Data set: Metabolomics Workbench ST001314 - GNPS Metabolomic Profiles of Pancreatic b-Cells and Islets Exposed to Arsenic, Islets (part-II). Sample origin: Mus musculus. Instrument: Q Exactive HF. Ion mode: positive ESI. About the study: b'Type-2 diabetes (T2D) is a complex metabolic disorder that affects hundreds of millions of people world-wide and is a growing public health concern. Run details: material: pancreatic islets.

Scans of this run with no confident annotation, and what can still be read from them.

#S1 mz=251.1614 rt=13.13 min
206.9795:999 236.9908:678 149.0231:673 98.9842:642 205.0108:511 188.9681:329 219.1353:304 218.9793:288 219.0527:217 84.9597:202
Losses from the precursor: CH4O to 219.1353.

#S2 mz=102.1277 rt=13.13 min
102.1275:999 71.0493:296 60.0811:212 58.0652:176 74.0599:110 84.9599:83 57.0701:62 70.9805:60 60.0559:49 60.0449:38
Ion formula C6H16N+; adduct and structure open.

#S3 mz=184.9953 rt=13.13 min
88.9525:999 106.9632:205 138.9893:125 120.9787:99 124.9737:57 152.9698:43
Likely inorganic or metal-containing ion. Estimated probability 0.80.

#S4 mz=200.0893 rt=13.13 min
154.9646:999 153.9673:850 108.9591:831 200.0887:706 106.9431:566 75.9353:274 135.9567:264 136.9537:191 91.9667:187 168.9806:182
Likely inorganic or metal-containing ion. Estimated probability 0.80.

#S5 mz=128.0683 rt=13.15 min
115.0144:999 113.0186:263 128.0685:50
Ion formula C4H11NNaO2+; adduct and structure open. Another ion of the same compound would help confirm this. Some main peaks are unassigned, so the spectrum may be mixed.

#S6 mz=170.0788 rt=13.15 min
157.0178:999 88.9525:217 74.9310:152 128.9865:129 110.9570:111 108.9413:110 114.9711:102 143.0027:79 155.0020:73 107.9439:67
Ion formula probably C6H13NNaO3+. Another ion of the same compound would help confirm this. Some main peaks are unassigned, so the spectrum may be mixed.

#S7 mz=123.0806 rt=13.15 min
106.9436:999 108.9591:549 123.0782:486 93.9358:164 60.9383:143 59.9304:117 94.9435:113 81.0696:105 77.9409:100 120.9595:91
C8H11O+; most likely C8H10O as [M+H]+. No structure assigned.

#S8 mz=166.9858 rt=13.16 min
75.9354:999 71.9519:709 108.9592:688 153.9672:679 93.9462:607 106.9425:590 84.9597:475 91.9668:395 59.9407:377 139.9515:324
Likely inorganic or metal-containing ion. Estimated probability 0.80.

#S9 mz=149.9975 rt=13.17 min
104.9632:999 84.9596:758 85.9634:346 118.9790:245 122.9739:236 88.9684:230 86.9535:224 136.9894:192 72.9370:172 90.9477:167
Likely inorganic or metal-containing ion. Estimated probability 0.80.

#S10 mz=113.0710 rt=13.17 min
113.0710:999[C5H9N2O+ (precursor)] 69.0449:291[C3H5N2+ (loss of C2H4O)] 96.0807:53 79.0544:34 81.0444:21[C4H5N2+ (loss of CH4O)] 69.0703:20 68.0497:17[C4H6N+ (loss of CH3NO)] 85.0282:17 82.0286:16[C4H4NO+ (loss of CH5N)] 95.0605:16[C5H7N2+ (loss of H2O)]
Tentatively OCCn1ccnc1 (C5H8N2O, [M+H]+). Estimated probability 0.58.
Candidates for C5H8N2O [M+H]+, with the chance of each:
- OCCn1ccnc1, p=0.58
- something else, p=0.42

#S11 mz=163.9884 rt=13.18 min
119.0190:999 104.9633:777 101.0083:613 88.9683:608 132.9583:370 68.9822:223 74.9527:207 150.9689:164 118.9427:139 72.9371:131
Likely inorganic or metal-containing ion. Estimated probability 0.80.

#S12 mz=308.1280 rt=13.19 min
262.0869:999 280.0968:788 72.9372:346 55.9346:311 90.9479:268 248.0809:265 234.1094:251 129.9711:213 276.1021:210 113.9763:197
Reads as iron adduct ion (FeC12H28O5+). Estimated probability 0.92.

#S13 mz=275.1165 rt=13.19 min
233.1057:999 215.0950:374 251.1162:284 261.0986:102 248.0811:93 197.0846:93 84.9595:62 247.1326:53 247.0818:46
Losses from the precursor: C2H2O to 233.1057, C2H4O2 to 215.0950.

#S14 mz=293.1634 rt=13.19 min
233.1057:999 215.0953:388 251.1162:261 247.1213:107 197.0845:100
Likely metal adduct ion. Estimated probability 0.66.

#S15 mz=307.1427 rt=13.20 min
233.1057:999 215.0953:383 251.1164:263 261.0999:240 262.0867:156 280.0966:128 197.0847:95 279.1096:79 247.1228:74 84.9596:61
Reads as iron adduct ion (FeC10H27N4O3+). Estimated probability 0.74.

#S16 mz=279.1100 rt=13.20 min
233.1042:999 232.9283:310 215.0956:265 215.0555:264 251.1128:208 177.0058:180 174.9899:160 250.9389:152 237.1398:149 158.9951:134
Likely metal adduct ion. Estimated probability 0.54.

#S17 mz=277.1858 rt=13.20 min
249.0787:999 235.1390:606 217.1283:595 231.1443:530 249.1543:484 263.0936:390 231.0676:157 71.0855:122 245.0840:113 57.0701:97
Losses from the precursor: C2H4 to 249.1543, C3H6 to 235.1390, C2H6O to 231.1443.

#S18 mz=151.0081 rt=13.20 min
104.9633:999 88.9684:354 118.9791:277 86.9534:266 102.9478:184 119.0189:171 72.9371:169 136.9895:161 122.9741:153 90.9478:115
Likely inorganic or metal-containing ion. Estimated probability 0.80.

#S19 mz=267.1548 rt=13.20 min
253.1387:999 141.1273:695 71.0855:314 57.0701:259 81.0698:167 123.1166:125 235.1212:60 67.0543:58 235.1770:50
Candidate ion formulas, none certain: C10H23N2O6+ (score 0.84, explains 73%). If C10H23N2O6+: main product ions: 253.1387 C9H21N2O6+, 141.1273 C9H17O+, 123.1166 C9H15+, 81.0698 C6H9+, 71.0855 C5H11+, 67.0543 C5H7+, 57.0701 C4H9+.

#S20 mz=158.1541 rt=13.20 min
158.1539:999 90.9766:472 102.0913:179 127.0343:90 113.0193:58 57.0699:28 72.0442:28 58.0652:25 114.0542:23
Ion formula probably C9H20NO+.

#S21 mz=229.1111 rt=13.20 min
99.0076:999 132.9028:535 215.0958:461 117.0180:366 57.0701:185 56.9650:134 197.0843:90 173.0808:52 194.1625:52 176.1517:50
Unassigned.

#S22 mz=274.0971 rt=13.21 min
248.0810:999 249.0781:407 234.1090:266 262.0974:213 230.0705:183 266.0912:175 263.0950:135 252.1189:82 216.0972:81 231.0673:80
Reads as iron adduct ion (FeC10H22N2O3+). Estimated probability 0.83.

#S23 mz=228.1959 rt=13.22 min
132.9029:999 95.0855:736[C7H11+] 175.1479:672[C13H19+ (loss of 2 H2O + NH3)] 99.0076:609 109.1012:476[C8H13+] 215.0960:427 193.1587:352[C13H21O+ (loss of H2O + NH3)] 81.0699:294[C6H9+] 83.0855:293[C6H11+] 117.0180:229
Ion formula C13H26NO2+; adduct and structure open. Estimated probability 0.99.

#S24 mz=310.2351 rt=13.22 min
278.2086:999[C15H29NNaO2+ (loss of CH4O)] 310.2354:791[C16H33NNaO3+ (precursor)] 215.0572:166 265.0940:87 177.0053:67 158.9946:62 174.9895:60 60.0809:55[C3H10N+] 279.2103:52 264.0950:50
C16H33NNaO3+; most likely C16H33NO3 as [M+Na]+. No structure assigned. Likely class: Carboxylic acids and derivatives. Another ion of the same compound would help confirm this. Estimated probability 0.83.

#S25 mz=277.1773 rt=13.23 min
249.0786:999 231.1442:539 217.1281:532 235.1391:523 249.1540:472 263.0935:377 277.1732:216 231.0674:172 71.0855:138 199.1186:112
Ion formula probably C15H26NaO3+. Another ion of the same compound would help confirm this. Some main peaks are unassigned, so the spectrum may be mixed.

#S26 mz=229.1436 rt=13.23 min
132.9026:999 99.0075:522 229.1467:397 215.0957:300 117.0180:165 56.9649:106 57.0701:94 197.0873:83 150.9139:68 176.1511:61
C12H21O4+; most likely C12H20O4 as [M+H]+. No structure assigned. Some main peaks are unassigned, so the spectrum may be mixed.

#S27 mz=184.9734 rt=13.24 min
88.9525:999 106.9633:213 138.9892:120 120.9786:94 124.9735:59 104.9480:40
Likely inorganic or metal-containing ion. Estimated probability 0.80.

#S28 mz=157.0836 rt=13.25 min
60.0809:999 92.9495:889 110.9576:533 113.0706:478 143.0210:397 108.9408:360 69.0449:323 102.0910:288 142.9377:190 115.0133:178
No confident match or formula.

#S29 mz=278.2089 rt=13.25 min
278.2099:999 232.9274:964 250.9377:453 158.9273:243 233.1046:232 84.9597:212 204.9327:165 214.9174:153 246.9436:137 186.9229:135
Ion formula C15H29NNaO2+; adduct and structure open. Another ion of the same compound would help confirm this. Some main peaks are unassigned, so the spectrum may be mixed.

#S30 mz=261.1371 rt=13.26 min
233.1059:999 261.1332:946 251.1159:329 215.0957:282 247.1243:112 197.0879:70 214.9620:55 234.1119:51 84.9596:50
Likely metal adduct ion. Estimated probability 0.74.

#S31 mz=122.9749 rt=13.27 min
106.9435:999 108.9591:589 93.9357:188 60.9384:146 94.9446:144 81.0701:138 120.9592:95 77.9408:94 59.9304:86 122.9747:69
Likely inorganic or metal-containing ion. Estimated probability 0.80.

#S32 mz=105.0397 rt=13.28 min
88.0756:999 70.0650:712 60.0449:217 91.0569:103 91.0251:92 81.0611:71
No confident match or formula.

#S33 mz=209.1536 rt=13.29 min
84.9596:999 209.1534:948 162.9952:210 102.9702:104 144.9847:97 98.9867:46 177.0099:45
Ion formula probably C13H21O2+. This spectrum alone may not be enough to confirm it. Some main peaks are unassigned, so the spectrum may be mixed.

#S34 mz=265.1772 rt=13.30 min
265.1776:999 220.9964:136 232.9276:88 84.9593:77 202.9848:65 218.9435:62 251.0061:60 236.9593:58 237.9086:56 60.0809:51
No annotation.
